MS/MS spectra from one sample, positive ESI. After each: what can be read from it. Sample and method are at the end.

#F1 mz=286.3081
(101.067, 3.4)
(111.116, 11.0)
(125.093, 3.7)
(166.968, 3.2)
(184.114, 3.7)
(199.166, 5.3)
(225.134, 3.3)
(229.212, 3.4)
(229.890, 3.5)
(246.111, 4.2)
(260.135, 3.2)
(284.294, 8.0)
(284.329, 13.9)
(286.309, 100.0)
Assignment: Ion formula probably C18H40NO+. This scan alone may not settle the call. Retention time: 413 s.

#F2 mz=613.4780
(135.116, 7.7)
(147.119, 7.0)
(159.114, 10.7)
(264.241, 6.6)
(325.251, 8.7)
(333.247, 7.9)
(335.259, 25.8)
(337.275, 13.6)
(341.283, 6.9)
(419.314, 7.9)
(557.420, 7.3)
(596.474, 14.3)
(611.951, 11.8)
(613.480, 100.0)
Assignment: Ion formula probably C39H65O5+. Retention time: 649 s.
Assigned peaks: 135.116 C10H15+; 325.251 C23H33O+; 335.259 C21H35O3+; 337.275 C21H37O3+; 341.283 C24H37O+; 419.314 C26H43O4+; 557.420 C35H57O5+ loss of C4H8; 613.480 precursor

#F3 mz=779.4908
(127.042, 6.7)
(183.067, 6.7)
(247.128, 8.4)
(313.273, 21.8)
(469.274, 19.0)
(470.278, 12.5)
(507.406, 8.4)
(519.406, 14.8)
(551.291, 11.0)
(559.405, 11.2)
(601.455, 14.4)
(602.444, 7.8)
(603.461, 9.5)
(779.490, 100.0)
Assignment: Ion formula probably C38H76KO13+. Another ion of the same compound would help confirm this. Retention time: 490 s.

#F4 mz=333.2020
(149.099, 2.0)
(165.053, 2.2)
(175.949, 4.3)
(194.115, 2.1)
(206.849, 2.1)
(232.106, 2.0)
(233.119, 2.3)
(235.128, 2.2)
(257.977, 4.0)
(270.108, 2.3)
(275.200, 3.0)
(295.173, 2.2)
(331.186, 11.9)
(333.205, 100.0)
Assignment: Ion formula probably C18H30NaO4+. Another ion of the same compound would help confirm this. Retention time: 212 s.

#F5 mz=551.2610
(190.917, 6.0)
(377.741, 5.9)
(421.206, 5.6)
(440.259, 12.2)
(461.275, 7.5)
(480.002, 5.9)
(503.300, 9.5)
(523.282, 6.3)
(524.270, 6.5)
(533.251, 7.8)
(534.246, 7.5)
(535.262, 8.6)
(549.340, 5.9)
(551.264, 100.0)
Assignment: Ion formula probably C30H40NaO8+. Retention time: 425 s.

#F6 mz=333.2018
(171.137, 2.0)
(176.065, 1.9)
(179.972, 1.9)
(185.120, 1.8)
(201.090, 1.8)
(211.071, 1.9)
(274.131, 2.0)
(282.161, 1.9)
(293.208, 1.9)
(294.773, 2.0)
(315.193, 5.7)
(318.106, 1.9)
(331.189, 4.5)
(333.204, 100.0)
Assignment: Ion formula probably C18H30NaO4+. Another ion of the same compound would help confirm this. Retention time: 213 s.

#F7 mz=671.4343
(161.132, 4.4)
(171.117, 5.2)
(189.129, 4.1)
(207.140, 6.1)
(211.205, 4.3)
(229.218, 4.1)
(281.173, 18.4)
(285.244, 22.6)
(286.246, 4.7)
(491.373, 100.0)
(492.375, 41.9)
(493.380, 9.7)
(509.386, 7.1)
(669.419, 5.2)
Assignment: Ion formula probably C36H63O11+. (p = 0.51). Retention time: 477 s.
Assigned peaks: 161.132 C12H17+; 171.117 C13H15+; 189.129 C13H17O+; 207.140 C13H19O2+; 211.205 C14H27O+; 229.218 C14H29O2+; 281.173 C16H25O4+; 285.244 C17H33O3+; 491.373 C30H51O5+; 509.386 C30H53O6+

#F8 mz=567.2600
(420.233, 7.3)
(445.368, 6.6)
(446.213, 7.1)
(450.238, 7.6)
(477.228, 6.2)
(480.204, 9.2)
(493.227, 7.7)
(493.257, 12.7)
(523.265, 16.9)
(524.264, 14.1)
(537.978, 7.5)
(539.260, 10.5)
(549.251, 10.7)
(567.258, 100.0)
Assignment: C33H35N4O5+; most likely C33H34N4O5 as [M+H]+. No structure assigned. Likely class: Tetrapyrroles and derivatives. This scan alone may not settle the call. (p = 0.82). Retention time: 476 s.
Assigned peaks: 420.233 C30H30NO+; 446.213 C31H28NO2+; 477.228 C30H29N4O2+ loss of C3H6O3; 493.227 C30H29N4O3+ loss of C3H6O2; 493.257 C31H33N4O2+ loss of C2H2O3; 523.265 C32H35N4O3+ loss of CO2; 539.260 C32H35N4O4+ loss of CO; 549.251 C33H33N4O4+ loss of H2O; 567.258 precursor

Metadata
Organism: Cyanobacteria
Instrument: maXis
Preparation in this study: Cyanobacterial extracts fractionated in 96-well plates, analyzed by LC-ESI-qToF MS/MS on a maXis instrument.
Method: LC-ESI-qToF MS/MS, maXis
Title: Cyanobacteria
